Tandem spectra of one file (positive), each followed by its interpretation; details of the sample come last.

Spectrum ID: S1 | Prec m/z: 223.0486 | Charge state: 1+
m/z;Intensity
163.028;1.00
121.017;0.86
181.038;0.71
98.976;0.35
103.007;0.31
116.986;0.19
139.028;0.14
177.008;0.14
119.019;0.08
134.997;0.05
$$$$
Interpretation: Losses from the precursor: C2H2O to 181.038, C2H6O to 177.008, C2H4O2 to 163.028. Formula candidates: C6H12N2O5P+ (50% of fragment height). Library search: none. tR 38 s.

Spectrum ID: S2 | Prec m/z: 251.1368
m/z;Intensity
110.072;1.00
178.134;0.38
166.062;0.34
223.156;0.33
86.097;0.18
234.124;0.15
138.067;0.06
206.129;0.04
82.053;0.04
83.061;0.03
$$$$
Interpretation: By mass alone: 86.097 C5H12N+. Often a marker: 86.097 (leucine or isoleucine immonium); isomers are possible. No confident formula. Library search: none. tR 99 s.

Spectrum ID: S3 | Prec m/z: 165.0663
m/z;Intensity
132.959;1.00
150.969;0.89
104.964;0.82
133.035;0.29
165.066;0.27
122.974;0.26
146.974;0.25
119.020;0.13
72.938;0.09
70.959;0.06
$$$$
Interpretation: Tentative composition C8H9N2O2+. Much of the strong signal is not assigned to this ion. tR 103 s.

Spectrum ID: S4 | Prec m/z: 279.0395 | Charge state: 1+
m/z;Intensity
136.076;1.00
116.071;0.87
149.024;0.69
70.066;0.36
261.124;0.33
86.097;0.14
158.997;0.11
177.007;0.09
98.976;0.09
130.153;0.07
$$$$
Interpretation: By mass alone: 116.071 C5H10NO2+. No confident formula. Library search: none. tR 177 s.

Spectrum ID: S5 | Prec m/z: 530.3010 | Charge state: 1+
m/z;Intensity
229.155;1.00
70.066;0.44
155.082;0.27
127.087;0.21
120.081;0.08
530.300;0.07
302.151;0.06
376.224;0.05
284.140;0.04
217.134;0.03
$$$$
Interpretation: [M+H]+ of C27H39N5O6; a weak lead is CCC(C)C(NC(=O)C1CCCN1C(=O)C(Cc1ccccc1)NC(=O)C1CCCN1C(=O)CN)C(=O)O or something close to it. Class: Polypeptides. tR 193 s.
Assigned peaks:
m/z 70.066 C4H8N+
m/z 120.081 C8H10N+
m/z 127.087 C6H11N2O+
m/z 155.082 C7H11N2O2+
m/z 229.155 C11H21N2O3+
m/z 302.151 C16H20N3O3+
m/z 376.224 C20H30N3O4+
m/z 530.300 C27H40N5O6+ (precursor)
Possible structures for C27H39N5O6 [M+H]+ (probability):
CCC(C)C(NC(=O)C1CCCN1C(=O)C(Cc1ccccc1)NC(=O)C1CCCN1C(=O)CN)C(=O)O (31%)
CC(C)CC(NC(=O)C1CCCN1C(=O)C(Cc1ccccc1)NC(=O)C1CCCN1C(=O)CN)C(=O)O (21%)
none of these (48%)

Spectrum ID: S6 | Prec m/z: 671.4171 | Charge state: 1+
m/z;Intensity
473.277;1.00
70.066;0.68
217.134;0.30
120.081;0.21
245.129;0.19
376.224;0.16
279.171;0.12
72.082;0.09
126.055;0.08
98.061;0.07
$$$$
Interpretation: [M+H]+ of C35H54N6O7; a weak lead is CC(C)CC(NC(=O)C(Cc1ccccc1)NC(=O)C1CCCN1C(=O)C1CCCN1C(=O)C(NC(=O)C(N)C(C)C)C(C)C)C(=O)O or something close to it. Class: Polypeptides. tR 193 s.
Assigned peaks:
m/z 70.066 C4H8N+
m/z 72.082 C4H10N+
m/z 98.061 C5H8NO+
m/z 120.081 C8H10N+
m/z 126.055 C6H8NO2+
m/z 217.134 C13H17N2O+
m/z 245.129 C14H17N2O2+
m/z 279.171 C15H23N2O3+
m/z 376.224 C20H30N3O4+
m/z 473.277 C25H37N4O5+
Possible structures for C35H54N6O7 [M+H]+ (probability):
CC(C)CC(NC(=O)C(Cc1ccccc1)NC(=O)C1CCCN1C(=O)C1CCCN1C(=O)C(NC(=O)C(N)C(C)C)C(C)C)C(=O)O (61%)
CCC(C)C(NC(=O)C(Cc1ccccc1)NC(=O)C1CCCN1C(=O)C1CCCN1C(=O)C(NC(=O)C(N)C(C)C)C(C)C)C(=O)O (in silico) (4%)
none of these (35%)

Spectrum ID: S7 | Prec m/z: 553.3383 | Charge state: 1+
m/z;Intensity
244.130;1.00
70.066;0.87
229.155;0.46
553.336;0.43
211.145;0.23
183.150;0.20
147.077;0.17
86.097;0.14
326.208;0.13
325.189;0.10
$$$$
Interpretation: [M+H]+ of C26H44N6O7; a weak lead is CC(C)CC(N)C(=O)N1CCCC1C(=O)NC(C(=O)N1CCCC1C(=O)NC(CCC(N)=O)C(=O)O)C(C)C or something close to it. tR 193 s.
Assigned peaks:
m/z 70.066 C4H8N+
m/z 86.097 C5H12N+
m/z 147.077 C5H11N2O3+
m/z 183.150 C10H19N2O+
m/z 211.145 C11H19N2O2+
m/z 229.155 C11H21N2O3+
m/z 244.130 C10H18N3O4+
m/z 325.189 C15H25N4O4+
m/z 326.208 C16H28N3O4+
m/z 553.336 C26H45N6O7+ (precursor)
Possible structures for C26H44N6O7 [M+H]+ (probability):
CC(C)CC(N)C(=O)N1CCCC1C(=O)NC(C(=O)N1CCCC1C(=O)NC(CCC(N)=O)C(=O)O)C(C)C (32%)
none of these (68%)

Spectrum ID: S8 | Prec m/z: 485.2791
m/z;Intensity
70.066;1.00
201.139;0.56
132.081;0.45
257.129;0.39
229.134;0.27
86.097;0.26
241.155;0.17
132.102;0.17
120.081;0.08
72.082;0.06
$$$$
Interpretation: Ion C26H37N4O5+, likely [M+H]+ of C26H36N4O5; structure open. Class: Carboxylic acids and derivatives. tR 194 s.
Assigned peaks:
m/z 70.066 C4H8N+
m/z 72.082 C4H10N+
m/z 86.097 C5H12N+
m/z 120.081 C8H10N+
m/z 132.081 C9H10N+
m/z 132.102 C6H14NO2+
m/z 201.139 C13H17N2+
m/z 229.134 C14H17N2O+
m/z 241.155 C12H21N2O3+
m/z 257.129 C15H17N2O2+

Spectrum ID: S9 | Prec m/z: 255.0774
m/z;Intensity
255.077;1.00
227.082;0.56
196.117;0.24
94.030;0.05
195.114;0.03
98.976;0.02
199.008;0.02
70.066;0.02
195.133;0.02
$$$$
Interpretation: Losses from the precursor: CO to 227.082. By mass alone: 94.030 C5H4NO+. No confident formula. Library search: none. tR 196 s.

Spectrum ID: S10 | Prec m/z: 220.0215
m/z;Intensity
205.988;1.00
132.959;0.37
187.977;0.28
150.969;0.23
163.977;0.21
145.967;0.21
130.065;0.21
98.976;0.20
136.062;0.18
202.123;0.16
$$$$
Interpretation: Likely inorganic or metal-containing ion. tR 258 s.

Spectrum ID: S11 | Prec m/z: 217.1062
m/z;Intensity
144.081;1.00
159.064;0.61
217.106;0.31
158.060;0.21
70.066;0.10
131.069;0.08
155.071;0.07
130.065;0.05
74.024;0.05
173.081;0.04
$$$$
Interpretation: Ion C13H14NO2+, likely [M+H]+ of C13H13NO2; structure open. What was isolated is the M+1 isotope of that ion. tR 270 s.

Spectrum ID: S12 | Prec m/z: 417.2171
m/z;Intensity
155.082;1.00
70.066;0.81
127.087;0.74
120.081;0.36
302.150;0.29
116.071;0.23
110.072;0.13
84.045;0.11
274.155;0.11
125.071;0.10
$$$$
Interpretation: By mass alone: 155.082 C7H11N2O2+, 127.087 C6H11N2O+, 125.071 C6H9N2O+, 120.081 C8H10N+, 116.071 C5H10NO2+, 110.072 C5H8N3+, 84.045 C4H6NO+. Often a marker: 120.081 (phenylalanine immonium); isomers are possible. No confident formula. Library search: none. tR 290 s.

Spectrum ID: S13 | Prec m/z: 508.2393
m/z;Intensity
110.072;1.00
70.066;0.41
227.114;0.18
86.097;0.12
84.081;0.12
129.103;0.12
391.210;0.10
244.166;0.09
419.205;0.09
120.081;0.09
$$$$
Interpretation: Tentative composition C21H35N5NaO8+. Another ion of the same compound would help confirm this. tR 310 s.
Assigned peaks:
m/z 70.066 C4H8N+
m/z 84.081 C5H10N+
m/z 86.097 C5H12N+
m/z 110.072 C5H8N3+
m/z 120.081 C8H10N+
m/z 129.103 C6H13N2O+
m/z 227.114 C9H15N4O3+
m/z 244.166 C11H22N3O3+

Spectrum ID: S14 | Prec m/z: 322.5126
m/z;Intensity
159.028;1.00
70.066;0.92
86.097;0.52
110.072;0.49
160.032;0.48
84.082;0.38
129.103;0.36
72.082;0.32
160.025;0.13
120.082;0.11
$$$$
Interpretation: By mass alone: 120.082 C8H10N+, 110.072 C5H8N3+, 86.097 C5H12N+, 84.082 C5H10N+. Often a marker: 110.072 (histidine immonium), 86.097 (leucine or isoleucine immonium), 84.082 (lysine or pipecolate immonium); isomers are possible. No confident formula. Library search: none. tR 310 s.

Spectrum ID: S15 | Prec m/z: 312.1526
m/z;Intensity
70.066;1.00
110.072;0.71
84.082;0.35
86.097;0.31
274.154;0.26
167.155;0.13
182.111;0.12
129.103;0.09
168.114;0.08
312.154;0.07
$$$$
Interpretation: By mass alone: 168.114 C8H14N3O+, 129.103 C6H13N2O+, 110.072 C5H8N3+, 86.097 C5H12N+, 84.082 C5H10N+. Often a marker: 110.072 (histidine immonium), 86.097 (leucine or isoleucine immonium), 84.082 (lysine or pipecolate immonium); isomers are possible. No confident formula. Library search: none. tR 315 s.

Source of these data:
Species: Pseudomonas putida
Instrument: Q Exactive
Preparation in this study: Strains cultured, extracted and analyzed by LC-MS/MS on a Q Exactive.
Strain: PC2
Study: Tiny Earth JGI strains Batch 1
